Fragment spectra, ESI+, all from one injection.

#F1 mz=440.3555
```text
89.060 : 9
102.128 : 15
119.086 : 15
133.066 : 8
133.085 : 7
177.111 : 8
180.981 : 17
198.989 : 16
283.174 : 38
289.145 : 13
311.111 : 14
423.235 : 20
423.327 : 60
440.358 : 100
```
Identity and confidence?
Best ion formula, uncertain: C22H50NO7+. A better scan would help confirm this. tR 1.1 min.

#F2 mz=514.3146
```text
83.087 : 1
88.112 : 1 = C5H14N+
100.113 : 14 = C6H14N+
119.085 : 7 = C9H11+
135.079 : 1 = C9H11O+
281.140 : 1
415.212 : 12 = C24H31O6+ (C6H13N lost)
456.287 : 2 = C28H40O5+•
497.250 : 2
514.317 : 100 = C30H44NO6+ precursor
```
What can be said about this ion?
Best ion formula, uncertain: C30H44NO6+. tR 1.1 min.

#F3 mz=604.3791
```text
102.127 : 3
177.126 : 12 = C12H17O+
207.103 : 9 = C12H15O3+
263.164 : 18 = C16H23O3+
309.205 : 4 = C18H29O4+
475.236 : 5
505.195 : 4
505.221 : 4
531.274 : 8
531.319 : 4 = C30H45NO7+•
544.183 : 4
544.253 : 7
587.367 : 5
604.381 : 100 = C34H54NO8+ precursor
```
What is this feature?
Best ion formula, uncertain: C34H54NO8+. A better scan would help confirm this. tR 1.1 min.

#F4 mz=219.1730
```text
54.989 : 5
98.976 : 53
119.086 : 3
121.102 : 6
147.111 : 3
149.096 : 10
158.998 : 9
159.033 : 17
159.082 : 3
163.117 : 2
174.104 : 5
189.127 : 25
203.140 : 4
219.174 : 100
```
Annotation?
Best ion formula, uncertain: C15H23O+. The call may need more than this one scan. tR 1.1 min.

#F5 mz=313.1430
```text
91.056 : 81
149.023 : 100 = C8H5O3+
205.086 : 32 = C12H13O3+
239.071 : 5 = C15H11O3+ (C4H10O lost)
313.144 : 44 = C19H21O4+ precursor
```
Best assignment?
[M+H]+ of C19H20O4; probably Benzyl butyl phthalate, CCCCOC(=O)c1ccccc1C(=O)OCc1ccccc1 or a near isomer. Class: Benzene and substituted derivatives. tR 1.1 min.
Candidates for C19H20O4 [M+H]+, with the chance of each: Benzyl butyl phthalate, CCCCOC(=O)c1ccccc1C(=O)OCc1ccccc1, p=0.45 | not listed, p=0.55

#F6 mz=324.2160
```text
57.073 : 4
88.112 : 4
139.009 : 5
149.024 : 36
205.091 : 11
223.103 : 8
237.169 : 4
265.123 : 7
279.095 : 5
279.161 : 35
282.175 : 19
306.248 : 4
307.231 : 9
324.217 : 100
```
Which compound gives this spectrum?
Best ion formula, uncertain: C18H30NO4+. tR 1.1 min.

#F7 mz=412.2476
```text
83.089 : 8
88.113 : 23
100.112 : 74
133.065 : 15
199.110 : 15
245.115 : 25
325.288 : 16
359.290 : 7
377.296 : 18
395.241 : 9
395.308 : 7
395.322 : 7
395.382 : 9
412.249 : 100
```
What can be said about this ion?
Low-mass fragments fit 100.112 C6H14N+, 88.113 C5H14N+. No confident formula. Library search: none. tR 1.1 min.

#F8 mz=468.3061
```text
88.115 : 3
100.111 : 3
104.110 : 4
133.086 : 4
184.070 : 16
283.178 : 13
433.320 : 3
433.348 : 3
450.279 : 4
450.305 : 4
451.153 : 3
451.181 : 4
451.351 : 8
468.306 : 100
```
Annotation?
Best ion formula, uncertain: C22H47NO7P+. tR 1.1 min.

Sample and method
Source: Homo sapiens
Run details: material: plasma; method: reversed-phase LC-MS, positive mode, QTOF; clinical group: scleroderma, high risk, normal pulmonary pressures; treatment: rest
Dataset: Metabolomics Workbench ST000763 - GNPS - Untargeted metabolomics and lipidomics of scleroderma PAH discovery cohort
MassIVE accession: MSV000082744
